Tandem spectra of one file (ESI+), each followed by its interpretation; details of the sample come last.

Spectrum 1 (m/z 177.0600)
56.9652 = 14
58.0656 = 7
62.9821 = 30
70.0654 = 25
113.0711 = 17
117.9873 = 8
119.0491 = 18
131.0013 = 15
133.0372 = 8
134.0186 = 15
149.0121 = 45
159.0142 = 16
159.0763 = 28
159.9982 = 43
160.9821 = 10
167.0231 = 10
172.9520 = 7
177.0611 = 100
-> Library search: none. No confident formula. Neutral losses: C3H9N to 117.9873. Eluted at 0.3 min.

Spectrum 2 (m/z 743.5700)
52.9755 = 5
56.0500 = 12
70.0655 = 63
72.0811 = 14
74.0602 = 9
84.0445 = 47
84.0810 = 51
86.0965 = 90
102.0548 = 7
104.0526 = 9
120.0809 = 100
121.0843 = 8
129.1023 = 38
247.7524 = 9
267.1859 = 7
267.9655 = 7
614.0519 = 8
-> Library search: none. No confident formula. Eluted at 4.0 min.

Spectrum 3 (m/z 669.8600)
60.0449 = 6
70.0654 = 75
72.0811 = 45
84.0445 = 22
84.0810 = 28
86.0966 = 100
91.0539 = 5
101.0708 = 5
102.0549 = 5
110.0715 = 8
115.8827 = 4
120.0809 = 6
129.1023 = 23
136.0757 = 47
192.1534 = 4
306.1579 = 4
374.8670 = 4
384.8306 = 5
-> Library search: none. No confident formula. Eluted at 4.4 min.

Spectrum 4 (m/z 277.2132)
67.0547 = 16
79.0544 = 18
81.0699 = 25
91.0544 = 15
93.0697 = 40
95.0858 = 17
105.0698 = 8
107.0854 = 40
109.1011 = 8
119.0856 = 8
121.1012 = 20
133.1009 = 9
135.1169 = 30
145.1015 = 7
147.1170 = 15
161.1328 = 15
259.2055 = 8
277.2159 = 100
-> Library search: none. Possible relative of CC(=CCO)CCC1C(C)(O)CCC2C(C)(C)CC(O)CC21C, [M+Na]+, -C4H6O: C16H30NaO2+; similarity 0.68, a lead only. Tentative formulas, best first: C13H29N2O4+, score 0.44. Eluted at 5.7 min.

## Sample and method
Organism or sample type: Mus musculus
Instrument: Q Exactive
Sex: female
Extract: methanol-water (1:1)
Material: vagina
Method: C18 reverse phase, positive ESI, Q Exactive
Data set: ABX 3D Mouse Plates 17-21
Accession: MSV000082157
